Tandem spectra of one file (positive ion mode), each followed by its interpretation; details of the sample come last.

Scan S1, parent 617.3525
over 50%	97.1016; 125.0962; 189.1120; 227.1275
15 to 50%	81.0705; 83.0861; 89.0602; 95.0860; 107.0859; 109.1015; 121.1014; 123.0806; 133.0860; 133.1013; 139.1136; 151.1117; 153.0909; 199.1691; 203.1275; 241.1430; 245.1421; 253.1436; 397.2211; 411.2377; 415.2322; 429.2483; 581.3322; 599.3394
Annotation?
Ion formula probably C31H53O12+. RT = 5.0 min.
Peak assignments: 81.0705 C6H9+ | 83.0861 C6H11+ | 89.0602 C4H9O2+ | 95.0860 C7H11+ | 97.1016 C7H13+ | 107.0859 C8H11+ | 109.1015 C8H13+ | 121.1014 C9H13+ | 123.0806 C8H11O+ | 125.0962 C8H13O+ | 133.0860 C6H13O3+ | 133.1013 C10H13+ | 151.1117 C10H15O+ | 153.0909 C9H13O2+ | 189.1120 C9H17O4+ | 199.1691 C12H23O2+ | 203.1275 C10H19O4+ | 227.1275 C12H19O4+ | 241.1430 C13H21O4+ | 253.1436 C14H21O4+ | 397.2211 C21H33O7+ | 411.2377 C22H35O7+ | 415.2322 C21H35O8+ | 429.2483 C22H37O8+ (loss of C9H16O4) | 581.3322 C31H49O10+ (loss of 2 H2O)

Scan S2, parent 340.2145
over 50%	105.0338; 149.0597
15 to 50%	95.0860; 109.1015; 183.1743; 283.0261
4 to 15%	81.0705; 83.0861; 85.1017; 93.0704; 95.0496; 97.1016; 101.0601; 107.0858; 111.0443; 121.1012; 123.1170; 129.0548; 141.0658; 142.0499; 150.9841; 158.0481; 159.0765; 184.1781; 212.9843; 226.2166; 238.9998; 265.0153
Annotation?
Ion formula probably C15H34NO5S+. This ion alone may not settle the call. (p = 0.55). RT = 5.0 min.
Peak assignments: 81.0705 C6H9+ | 83.0861 C6H11+ | 85.1017 C6H13+ | 93.0704 C7H9+ | 95.0496 C6H7O+ | 95.0860 C7H11+ | 97.1016 C7H13+ | 101.0601 C5H9O2+ | 105.0338 C7H5O+ | 107.0858 C8H11+ | 109.1015 C8H13+ | 111.0443 C6H7O2+ | 121.1012 C9H13+ | 123.1170 C9H15+ | 129.0548 C6H9O3+ | 149.0597 C9H9O2+ (loss of C6H25NO3S) | 183.1743 C12H23O+ (loss of C3H11NO4S) | 226.2166 C14H28NO+ (loss of CH6O4S)

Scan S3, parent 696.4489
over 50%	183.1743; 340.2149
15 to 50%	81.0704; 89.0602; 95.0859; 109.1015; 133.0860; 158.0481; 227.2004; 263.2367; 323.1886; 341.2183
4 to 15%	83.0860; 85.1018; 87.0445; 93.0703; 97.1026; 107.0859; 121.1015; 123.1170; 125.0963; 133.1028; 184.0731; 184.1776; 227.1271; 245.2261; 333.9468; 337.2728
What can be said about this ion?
Low-mass fragments fit 133.0860 C6H13O3+, 125.0963 C8H13O+, 123.1170 C9H15+, 121.1015 C9H13+, 109.1015 C8H13+, 107.0859 C8H11+, 95.0859 C7H11+, 93.0703 C7H9+, 89.0602 C4H9O2+, 87.0445 C4H7O2+, 85.1018 C6H13+, 83.0860 C6H11+, 81.0704 C6H9+. No formula scored well. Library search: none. RT = 5.0 min

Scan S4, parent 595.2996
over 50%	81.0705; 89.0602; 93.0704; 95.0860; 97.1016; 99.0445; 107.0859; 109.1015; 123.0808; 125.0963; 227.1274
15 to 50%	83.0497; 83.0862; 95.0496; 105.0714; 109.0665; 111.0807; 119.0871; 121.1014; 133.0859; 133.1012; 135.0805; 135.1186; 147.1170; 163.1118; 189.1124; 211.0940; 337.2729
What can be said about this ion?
Low-mass fragments fit 147.1170 C11H15+, 135.0805 C9H11O+, 133.1012 C10H13+, 133.0859 C6H13O3+, 125.0963 C8H13O+, 123.0808 C8H11O+, 121.1014 C9H13+, 111.0807 C7H11O+, 109.1015 C8H13+, 107.0859 C8H11+, 99.0445 C5H7O2+, 97.1016 C7H13+, 95.0860 C7H11+, 95.0496 C6H7O+, 93.0704 C7H9+, 89.0602 C4H9O2+, 83.0862 C6H11+, 83.0497 C5H7O+, 81.0705 C6H9+. No formula scored well. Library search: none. RT = 5.0 min

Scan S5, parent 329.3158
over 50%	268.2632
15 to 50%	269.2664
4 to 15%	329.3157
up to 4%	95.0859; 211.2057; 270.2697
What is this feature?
Likely N,N-dimethyl-3-(tetradecanoylamino)propan-1-amine oxide, CCCCCCCCCCCCCC(=O)NCCC[N+](C)(C)[O-] or a close isomer (C19H40N2O2, [M+H]+). (p = 0.72). RT = 5.0 min.
Structure candidates for C19H40N2O2 [M+H]+, most likely first: 0.72 N,N-dimethyl-3-(tetradecanoylamino)propan-1-amine oxide, CCCCCCCCCCCCCC(=O)NCCC[N+](C)(C)[O-] | 0.28 other
Peak assignments: 268.2632 C17H34NO+ (loss of C2H7NO) | 329.3157 C19H41N2O2+ precursor

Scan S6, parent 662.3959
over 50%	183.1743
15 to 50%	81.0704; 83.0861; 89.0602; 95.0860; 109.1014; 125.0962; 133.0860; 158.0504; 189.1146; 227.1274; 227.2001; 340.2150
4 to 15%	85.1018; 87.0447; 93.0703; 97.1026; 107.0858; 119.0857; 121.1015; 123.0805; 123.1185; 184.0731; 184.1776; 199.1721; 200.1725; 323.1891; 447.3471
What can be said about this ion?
Low-mass fragments fit 133.0860 C6H13O3+, 125.0962 C8H13O+, 123.0805 C8H11O+, 121.1015 C9H13+, 119.0857 C9H11+, 109.1014 C8H13+, 107.0858 C8H11+, 95.0860 C7H11+, 93.0703 C7H9+, 89.0602 C4H9O2+, 87.0447 C4H7O2+, 85.1018 C6H13+, 83.0861 C6H11+, 81.0704 C6H9+. No formula scored well. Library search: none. RT = 5.0 min

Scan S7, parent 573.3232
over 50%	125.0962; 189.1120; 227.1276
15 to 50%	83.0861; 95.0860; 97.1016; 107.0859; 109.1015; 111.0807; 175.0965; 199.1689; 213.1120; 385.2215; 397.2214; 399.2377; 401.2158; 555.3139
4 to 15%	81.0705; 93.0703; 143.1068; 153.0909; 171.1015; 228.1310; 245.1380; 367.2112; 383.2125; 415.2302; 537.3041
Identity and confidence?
Neutral losses: H2O to 555.3139, 2 H2O to 537.3041. Low-mass fragments fit 143.1068 C8H15O2+, 125.0962 C8H13O+, 111.0807 C7H11O+, 109.1015 C8H13+, 107.0859 C8H11+, 97.1016 C7H13+, 95.0860 C7H11+, 93.0703 C7H9+, 83.0861 C6H11+, 81.0705 C6H9+. Formula candidates: C27H50NaO11+ 0.10. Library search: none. RT = 5.0 min

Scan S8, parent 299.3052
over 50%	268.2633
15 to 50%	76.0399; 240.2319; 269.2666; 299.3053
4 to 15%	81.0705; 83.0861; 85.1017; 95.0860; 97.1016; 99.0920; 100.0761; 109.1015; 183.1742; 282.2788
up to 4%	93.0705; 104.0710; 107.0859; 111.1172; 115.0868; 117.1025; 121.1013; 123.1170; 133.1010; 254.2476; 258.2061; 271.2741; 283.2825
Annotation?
C18H39N2O+; most likely C18H38N2O as [M+H]+. No structure assigned. (p = 0.96). RT = 5.0 min.
Structure candidates for C18H38N2O [M+H]+, most likely first: 0.30 N-[3-(methylamino)propyl]tetradecanamide, CCCCCCCCCCCCCC(=O)NCCCNC | 0.04 N-(4-aminobutyl)tetradecanamide, CCCCCCCCCCCCCC(=O)NCCCCN | 0.66 other
Peak assignments: 81.0705 C6H9+ | 83.0861 C6H11+ | 85.1017 C6H13+ | 95.0860 C7H11+ | 97.1016 C7H13+ | 99.0920 C5H11N2+ | 100.0761 C5H10NO+ (loss of C13H29N) | 109.1015 C8H13+ (loss of C10H26N2O) | 183.1742 C12H23O+ (loss of C6H16N2) | 240.2319 C15H30NO+ (loss of C3H9N) | 268.2633 C17H34NO+ (loss of CH5N) | 282.2788 C18H36NO+ (loss of NH3) | 299.3053 C18H39N2O+ precursor

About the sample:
Organism: Homo sapiens
Acquired on: Q Exactive
Preparation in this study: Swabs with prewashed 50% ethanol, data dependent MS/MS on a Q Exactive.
Extract: 50% ethanol swab
Material: skin or object surface swab
Dataset: MS Group 4 Person 4.1 through 4.4
